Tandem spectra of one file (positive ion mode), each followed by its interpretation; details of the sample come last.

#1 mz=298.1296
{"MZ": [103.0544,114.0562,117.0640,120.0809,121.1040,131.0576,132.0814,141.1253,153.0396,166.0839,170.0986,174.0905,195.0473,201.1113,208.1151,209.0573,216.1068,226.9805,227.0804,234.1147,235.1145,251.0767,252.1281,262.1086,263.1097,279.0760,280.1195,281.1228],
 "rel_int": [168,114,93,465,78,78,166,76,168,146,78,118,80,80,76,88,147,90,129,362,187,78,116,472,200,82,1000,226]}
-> Tentative composition C14H20NO6+. RT = 1.4 min

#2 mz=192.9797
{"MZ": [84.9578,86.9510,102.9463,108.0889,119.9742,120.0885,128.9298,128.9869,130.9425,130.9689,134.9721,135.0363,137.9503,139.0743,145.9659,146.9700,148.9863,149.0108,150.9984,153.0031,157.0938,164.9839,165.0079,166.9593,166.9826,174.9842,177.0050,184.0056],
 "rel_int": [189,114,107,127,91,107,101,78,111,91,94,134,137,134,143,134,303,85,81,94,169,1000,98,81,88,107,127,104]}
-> Likely inorganic or metal-containing ion. Estimated probability 0.65. RT = 1.4 min

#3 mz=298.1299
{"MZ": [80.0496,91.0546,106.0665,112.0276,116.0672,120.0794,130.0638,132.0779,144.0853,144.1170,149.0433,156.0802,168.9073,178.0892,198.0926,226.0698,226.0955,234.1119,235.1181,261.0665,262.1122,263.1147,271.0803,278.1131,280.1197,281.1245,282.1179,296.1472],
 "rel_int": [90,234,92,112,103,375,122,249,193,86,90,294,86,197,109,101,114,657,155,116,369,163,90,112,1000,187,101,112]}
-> Composition C14H20NO6+; not identified further. A better scan would help confirm this. RT = 1.5 min

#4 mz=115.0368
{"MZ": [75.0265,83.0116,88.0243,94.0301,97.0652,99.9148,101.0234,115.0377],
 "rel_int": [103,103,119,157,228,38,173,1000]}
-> Unknown. RT = 1.5 min

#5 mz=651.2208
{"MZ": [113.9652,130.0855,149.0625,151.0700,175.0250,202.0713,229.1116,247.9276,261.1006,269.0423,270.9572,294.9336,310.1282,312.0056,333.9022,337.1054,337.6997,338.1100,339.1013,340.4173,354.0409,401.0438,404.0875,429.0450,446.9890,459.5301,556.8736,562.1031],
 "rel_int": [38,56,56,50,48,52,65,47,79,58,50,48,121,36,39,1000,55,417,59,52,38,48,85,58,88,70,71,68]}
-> Tentative composition C36H36NaO10+. A better scan would help confirm this. Estimated probability 0.81. RT = 1.5 min.
Annotated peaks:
  269.0423: C13H10NaO5+
  337.1054: C18H18NaO5+
  339.1013: C23H15O3+

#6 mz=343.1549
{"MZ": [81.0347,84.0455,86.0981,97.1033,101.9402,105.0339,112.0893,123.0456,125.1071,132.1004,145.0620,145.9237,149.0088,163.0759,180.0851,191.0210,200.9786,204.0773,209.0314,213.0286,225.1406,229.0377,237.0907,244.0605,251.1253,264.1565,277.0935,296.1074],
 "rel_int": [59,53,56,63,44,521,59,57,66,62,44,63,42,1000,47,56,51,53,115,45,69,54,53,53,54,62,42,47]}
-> Likely Di(propylene glycol) dibenzoate, CC(COCC(C)OC(=O)c1ccccc1)OC(=O)c1ccccc1 or a close isomer (C20H22O5, [M+H]+). Estimated probability 0.74. RT = 1.5 min.
Chance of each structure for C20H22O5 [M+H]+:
  Di(propylene glycol) dibenzoate, CC(COCC(C)OC(=O)c1ccccc1)OC(=O)c1ccccc1 (45%)
  2-(2-benzoyloxypropoxy)propyl benzoate, CC(COC(=O)c1ccccc1)OCC(C)OC(=O)c1ccccc1 (24%)
  3-(3-benzoyloxypropoxy)propyl benzoate, O=C(OCCCOCCCOC(=O)c1ccccc1)c1ccccc1 (10%)
  other (21%)
Annotated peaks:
  105.0339: C7H5O+
  163.0759: C10H11O2+ (C10H12O3 lost)
  237.0907: C16H13O2+ (C4H10O3 lost)

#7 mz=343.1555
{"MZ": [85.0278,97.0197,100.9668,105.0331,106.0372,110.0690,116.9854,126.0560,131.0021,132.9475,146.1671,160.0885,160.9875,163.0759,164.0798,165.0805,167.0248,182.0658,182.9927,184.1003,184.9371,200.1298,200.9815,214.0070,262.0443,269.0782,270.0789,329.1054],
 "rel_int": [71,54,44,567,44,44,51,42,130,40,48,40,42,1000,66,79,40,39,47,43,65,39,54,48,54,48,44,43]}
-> [M+H]+ of C20H22O5; a weak lead is Di(propylene glycol) dibenzoate, CC(COCC(C)OC(=O)c1ccccc1)OC(=O)c1ccccc1 or something close to it. Estimated probability 0.58. RT = 1.5 min.
Chance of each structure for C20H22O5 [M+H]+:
  Di(propylene glycol) dibenzoate, CC(COCC(C)OC(=O)c1ccccc1)OC(=O)c1ccccc1 (45%)
  2-(2-benzoyloxypropoxy)propyl benzoate, CC(COC(=O)c1ccccc1)OCC(C)OC(=O)c1ccccc1 (22%)
  3-(3-benzoyloxypropoxy)propyl benzoate, O=C(OCCCOCCCOC(=O)c1ccccc1)c1ccccc1 (7%)
  other (26%)
Annotated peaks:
  85.0278: C4H5O2+
  105.0331: C7H5O+
  163.0759: C10H11O2+ (C10H12O3 lost)

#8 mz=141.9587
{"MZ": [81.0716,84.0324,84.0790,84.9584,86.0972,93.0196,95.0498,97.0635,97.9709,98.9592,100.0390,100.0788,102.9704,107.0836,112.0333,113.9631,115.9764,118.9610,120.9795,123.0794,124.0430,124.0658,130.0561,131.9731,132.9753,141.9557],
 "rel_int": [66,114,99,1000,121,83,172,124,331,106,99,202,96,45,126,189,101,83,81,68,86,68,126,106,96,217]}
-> Mass differences fit CO to 113.9631. RT = 1.5 min

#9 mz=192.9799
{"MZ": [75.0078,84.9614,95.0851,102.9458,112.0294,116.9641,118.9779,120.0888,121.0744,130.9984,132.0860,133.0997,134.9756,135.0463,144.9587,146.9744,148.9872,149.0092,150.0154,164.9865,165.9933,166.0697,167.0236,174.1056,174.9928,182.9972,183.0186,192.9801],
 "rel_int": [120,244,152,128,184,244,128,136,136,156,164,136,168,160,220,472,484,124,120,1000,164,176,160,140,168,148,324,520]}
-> Mass differences fit CH2O2 to 146.9744. Fragments with one fitting formula: 75.0078 C2H3O3+. RT = 1.5 min

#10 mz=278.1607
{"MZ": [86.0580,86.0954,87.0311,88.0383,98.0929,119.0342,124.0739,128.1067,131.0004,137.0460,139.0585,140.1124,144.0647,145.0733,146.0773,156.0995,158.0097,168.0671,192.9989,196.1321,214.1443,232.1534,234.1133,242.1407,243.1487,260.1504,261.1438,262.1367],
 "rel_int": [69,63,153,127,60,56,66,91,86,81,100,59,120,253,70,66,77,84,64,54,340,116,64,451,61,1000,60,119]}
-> Composition C12H24NO6+; not identified further. A better scan would help confirm this. RT = 1.5 min

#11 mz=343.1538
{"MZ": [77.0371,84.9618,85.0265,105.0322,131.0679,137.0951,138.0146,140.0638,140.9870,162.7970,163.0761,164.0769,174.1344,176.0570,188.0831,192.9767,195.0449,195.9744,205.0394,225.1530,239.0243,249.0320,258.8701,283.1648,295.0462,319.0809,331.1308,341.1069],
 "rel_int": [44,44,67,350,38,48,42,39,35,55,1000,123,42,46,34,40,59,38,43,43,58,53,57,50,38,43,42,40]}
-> Likely Di(propylene glycol) dibenzoate, CC(COCC(C)OC(=O)c1ccccc1)OC(=O)c1ccccc1 or a close isomer (C20H22O5, [M+H]+). Likely class: Benzene and substituted derivatives. Estimated probability 0.74. RT = 1.5 min.
Chance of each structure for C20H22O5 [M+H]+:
  Di(propylene glycol) dibenzoate, CC(COCC(C)OC(=O)c1ccccc1)OC(=O)c1ccccc1 (45%)
  2-(2-benzoyloxypropoxy)propyl benzoate, CC(COC(=O)c1ccccc1)OCC(C)OC(=O)c1ccccc1 (5%)
  3-(3-benzoyloxypropoxy)propyl benzoate, O=C(OCCCOCCCOC(=O)c1ccccc1)c1ccccc1 (4%)
  other (46%)
Annotated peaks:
  137.0951: C9H13O+
  163.0761: C10H11O2+ (C10H12O3 lost)
  195.0449: C13H7O2+ (C7H16O3 lost)

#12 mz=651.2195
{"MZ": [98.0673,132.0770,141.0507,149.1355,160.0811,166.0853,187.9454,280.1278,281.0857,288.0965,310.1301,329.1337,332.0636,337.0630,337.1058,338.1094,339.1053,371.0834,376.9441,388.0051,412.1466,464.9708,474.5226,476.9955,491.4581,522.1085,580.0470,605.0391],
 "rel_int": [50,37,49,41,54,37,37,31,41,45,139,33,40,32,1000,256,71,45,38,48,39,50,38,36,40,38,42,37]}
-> Tentative composition C36H36NaO10+. A better scan would help confirm this. Estimated probability 0.59. RT = 1.6 min.
Annotated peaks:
  281.0857: C10H17O9+
  337.1058: C20H17O5+
  339.1053: C14H20NaO8+

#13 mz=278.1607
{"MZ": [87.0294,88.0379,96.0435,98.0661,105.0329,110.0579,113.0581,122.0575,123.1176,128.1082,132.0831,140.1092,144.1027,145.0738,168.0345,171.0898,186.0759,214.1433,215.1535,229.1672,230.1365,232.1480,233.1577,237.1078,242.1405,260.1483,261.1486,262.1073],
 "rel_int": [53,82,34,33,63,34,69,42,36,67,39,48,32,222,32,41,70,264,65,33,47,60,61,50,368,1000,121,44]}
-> Tentative composition C12H24NO6+. A better scan would help confirm this. Estimated probability 0.80. RT = 1.6 min.
Annotated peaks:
  105.0329: C7H5O+ (C5H19NO5 lost)
  214.1433: C11H20NO3+ (CH2O2 + H2O lost)
  260.1483: C12H22NO5+ (H2O lost)

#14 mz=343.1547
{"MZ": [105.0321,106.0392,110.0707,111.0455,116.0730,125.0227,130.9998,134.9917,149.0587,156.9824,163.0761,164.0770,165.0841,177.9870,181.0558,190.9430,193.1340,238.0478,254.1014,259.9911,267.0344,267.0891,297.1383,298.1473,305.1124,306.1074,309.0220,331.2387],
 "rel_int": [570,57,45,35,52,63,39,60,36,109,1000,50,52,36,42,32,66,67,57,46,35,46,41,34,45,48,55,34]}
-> [M+H]+ of C20H22O5; a weak lead is Di(propylene glycol) dibenzoate, CC(COCC(C)OC(=O)c1ccccc1)OC(=O)c1ccccc1 or something close to it. Estimated probability 0.58. RT = 1.6 min.
Chance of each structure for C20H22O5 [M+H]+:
  Di(propylene glycol) dibenzoate, CC(COCC(C)OC(=O)c1ccccc1)OC(=O)c1ccccc1 (45%)
  2-(2-benzoyloxypropoxy)propyl benzoate, CC(COC(=O)c1ccccc1)OCC(C)OC(=O)c1ccccc1 (19%)
  3-(3-benzoyloxypropoxy)propyl benzoate, O=C(OCCCOCCCOC(=O)c1ccccc1)c1ccccc1 (9%)
  other (27%)
Annotated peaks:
  125.0227: C6H5O3+
  163.0761: C10H11O2+ (C10H12O3 lost)

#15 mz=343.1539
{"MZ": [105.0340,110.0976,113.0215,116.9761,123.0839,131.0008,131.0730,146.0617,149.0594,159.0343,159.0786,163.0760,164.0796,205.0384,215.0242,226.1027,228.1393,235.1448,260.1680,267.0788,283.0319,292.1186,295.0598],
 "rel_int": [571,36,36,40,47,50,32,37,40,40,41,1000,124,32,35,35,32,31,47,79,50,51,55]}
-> [M+H]+ of C20H22O5; a weak lead is Di(propylene glycol) dibenzoate, CC(COCC(C)OC(=O)c1ccccc1)OC(=O)c1ccccc1 or something close to it. A better scan would help confirm this. Estimated probability 0.54. RT = 1.6 min.
Chance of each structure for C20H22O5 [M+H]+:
  Di(propylene glycol) dibenzoate, CC(COCC(C)OC(=O)c1ccccc1)OC(=O)c1ccccc1 (40%)
  2-(2-benzoyloxypropoxy)propyl benzoate, CC(COC(=O)c1ccccc1)OCC(C)OC(=O)c1ccccc1 (17%)
  3-(3-benzoyloxypropoxy)propyl benzoate, O=C(OCCCOCCCOC(=O)c1ccccc1)c1ccccc1 (8%)
  other (35%)
Annotated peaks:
  105.0340: C7H5O+
  163.0760: C10H11O2+ (C10H12O3 lost)

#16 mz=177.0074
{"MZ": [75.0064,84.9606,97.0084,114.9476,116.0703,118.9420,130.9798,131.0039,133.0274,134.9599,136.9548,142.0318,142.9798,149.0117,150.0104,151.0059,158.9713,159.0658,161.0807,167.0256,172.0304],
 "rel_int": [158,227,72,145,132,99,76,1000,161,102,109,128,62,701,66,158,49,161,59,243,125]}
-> Mass differences fit CO to 149.0117, C3H6 to 134.9599. RT = 1.6 min

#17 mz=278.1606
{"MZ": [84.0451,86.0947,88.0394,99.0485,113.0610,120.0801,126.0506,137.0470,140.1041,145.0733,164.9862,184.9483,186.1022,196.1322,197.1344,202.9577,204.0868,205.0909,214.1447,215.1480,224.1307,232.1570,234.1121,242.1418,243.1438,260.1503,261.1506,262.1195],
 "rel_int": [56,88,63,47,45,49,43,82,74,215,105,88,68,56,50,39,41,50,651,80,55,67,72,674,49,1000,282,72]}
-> Composition C12H24NO6+; not identified further. A better scan would help confirm this. RT = 1.6 min

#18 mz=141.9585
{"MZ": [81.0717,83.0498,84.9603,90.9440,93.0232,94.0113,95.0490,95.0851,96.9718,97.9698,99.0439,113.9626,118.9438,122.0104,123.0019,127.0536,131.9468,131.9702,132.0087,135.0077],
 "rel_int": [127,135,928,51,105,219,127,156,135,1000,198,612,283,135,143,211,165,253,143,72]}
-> Likely inorganic or metal-containing ion. Estimated probability 0.80. RT = 1.6 min

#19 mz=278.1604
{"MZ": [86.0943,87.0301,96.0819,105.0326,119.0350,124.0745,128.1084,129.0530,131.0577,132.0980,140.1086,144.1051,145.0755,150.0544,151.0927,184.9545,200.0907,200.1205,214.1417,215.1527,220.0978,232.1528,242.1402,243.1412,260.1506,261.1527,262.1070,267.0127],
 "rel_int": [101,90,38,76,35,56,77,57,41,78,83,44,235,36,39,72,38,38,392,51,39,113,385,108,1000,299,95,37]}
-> Composition C12H24NO6+; not identified further. A better scan would help confirm this. RT = 1.7 min

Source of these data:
Source: Homo sapiens
Mass spectrometer: maXis
Preparation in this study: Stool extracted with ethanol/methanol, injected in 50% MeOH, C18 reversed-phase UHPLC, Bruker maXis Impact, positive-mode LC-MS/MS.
Extract: ethanol extraction
Material: stool
Recent antibiotic use: <1 month
Project: CMI - UVA Fecal Metabolomics 10.11.2018
